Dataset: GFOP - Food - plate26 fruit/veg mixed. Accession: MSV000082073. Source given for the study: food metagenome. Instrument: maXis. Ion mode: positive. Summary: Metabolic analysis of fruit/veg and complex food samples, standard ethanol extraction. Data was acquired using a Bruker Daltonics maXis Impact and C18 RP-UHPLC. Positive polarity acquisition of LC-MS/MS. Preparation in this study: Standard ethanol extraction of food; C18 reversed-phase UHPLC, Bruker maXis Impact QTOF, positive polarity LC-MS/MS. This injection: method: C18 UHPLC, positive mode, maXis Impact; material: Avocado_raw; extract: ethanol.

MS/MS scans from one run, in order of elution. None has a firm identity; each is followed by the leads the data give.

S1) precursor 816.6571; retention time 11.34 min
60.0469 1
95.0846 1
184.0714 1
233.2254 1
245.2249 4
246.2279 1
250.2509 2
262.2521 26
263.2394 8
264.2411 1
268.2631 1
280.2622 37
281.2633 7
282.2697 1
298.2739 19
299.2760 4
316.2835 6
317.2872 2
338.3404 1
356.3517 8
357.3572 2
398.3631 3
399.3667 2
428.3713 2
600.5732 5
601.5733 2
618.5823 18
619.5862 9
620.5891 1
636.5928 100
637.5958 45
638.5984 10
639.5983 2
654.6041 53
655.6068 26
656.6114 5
Tentative composition C46H90NO10+. This scan alone may not settle the call. (p = 0.67).
Peak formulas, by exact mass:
  m/z 245.2249 C18H29+
  m/z 262.2521 C18H32N+
  m/z 280.2622 C18H34NO+
  m/z 298.2739 C18H36NO2+
  m/z 316.2835 C18H38NO3+
  m/z 356.3517 C22H46NO2+
  m/z 618.5823 C40H76NO3+ loss of C6H14O7
  m/z 636.5928 C40H78NO4+ loss of C6H12O6
  m/z 654.6041 C40H80NO5+ loss of C6H10O5

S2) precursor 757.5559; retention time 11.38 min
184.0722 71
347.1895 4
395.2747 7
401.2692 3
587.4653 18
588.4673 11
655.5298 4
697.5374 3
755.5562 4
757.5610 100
Ranked ion formulas (unconfirmed): C46H77O8+ (score 0.13, explains 86%).

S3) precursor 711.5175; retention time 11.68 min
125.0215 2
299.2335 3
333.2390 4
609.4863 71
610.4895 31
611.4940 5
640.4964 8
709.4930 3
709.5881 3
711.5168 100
Ranked ion formulas (unconfirmed): C37H76O10P+ (score 0.10, explains 94%).
